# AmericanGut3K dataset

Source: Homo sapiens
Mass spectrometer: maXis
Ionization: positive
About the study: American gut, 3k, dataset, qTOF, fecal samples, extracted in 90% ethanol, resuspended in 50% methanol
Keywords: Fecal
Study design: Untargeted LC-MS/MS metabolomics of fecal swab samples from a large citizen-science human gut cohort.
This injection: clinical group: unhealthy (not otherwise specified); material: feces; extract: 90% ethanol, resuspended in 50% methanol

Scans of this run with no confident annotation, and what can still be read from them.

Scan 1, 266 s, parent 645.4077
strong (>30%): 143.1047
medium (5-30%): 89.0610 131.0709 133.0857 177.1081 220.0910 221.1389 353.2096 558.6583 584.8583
Composition C30H61O14+; not identified further. This scan alone may not settle the call. Much of the strong signal is not assigned to this ion.

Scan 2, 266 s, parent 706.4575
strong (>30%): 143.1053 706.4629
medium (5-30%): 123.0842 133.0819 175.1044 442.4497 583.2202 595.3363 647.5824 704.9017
Tentative composition C32H68NO15+. This scan alone may not settle the call.
Assigned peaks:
  143.1053: C8H15O2+
  706.4629: C32H68NO15+ precursor

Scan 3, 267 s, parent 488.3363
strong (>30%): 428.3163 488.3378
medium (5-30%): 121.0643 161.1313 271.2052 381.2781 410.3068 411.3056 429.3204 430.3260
Ion C29H46NO5+, likely [M+H]+ of C29H45NO5; structure open. Class: Steroids and steroid derivatives.
Possible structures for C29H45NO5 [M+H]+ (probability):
  CC(=O)OC1CCC2(C)C(CCC3C2CCC2(C)C3CC3OC4(OCC(C)CC4=NO)C(C)C32)C1: 16%
  CC(=O)OC1CCC2(C)C(CCC3C2CCC2(C)C3CC3OC4(CC(C)CO4)C(=NO)C(C)C32)C1: 5%
  other: 79%
Assigned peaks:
  121.0643: C8H9O+
  161.1313: C12H17+
  271.2052: C19H27O+
  381.2781: C26H37O2+
  410.3068: C27H40NO2+ loss of C2H6O3
  428.3163: C27H42NO3+ loss of C2H4O2
  488.3378: C29H46NO5+ precursor

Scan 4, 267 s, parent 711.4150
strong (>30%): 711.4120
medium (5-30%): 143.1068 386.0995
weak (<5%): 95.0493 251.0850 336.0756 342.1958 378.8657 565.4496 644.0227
Tentative composition C32H64NaO15+. This ion alone may not settle the call.

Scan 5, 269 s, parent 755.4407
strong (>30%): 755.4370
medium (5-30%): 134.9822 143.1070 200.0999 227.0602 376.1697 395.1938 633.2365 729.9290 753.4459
Tentative composition C34H68NaO16+. This ion alone may not settle the call.

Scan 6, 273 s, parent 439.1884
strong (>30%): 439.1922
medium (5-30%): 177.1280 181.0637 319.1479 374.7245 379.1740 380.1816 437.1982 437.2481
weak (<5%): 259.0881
Formula: undetermined. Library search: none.

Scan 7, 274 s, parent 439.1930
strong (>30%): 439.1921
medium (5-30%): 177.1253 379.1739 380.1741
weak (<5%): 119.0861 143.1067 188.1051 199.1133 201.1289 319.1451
Tentative composition C20H32NaO9+.
Assigned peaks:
  119.0861: C9H11+
  143.1067: C8H15O2+
  177.1253: C10H18NaO+
  439.1921: C20H32NaO9+ precursor

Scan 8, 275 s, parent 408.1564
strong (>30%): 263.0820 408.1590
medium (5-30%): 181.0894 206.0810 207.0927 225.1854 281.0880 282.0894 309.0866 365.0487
Formula candidates: C20H27NO6P+ (67% of fragment height). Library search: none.
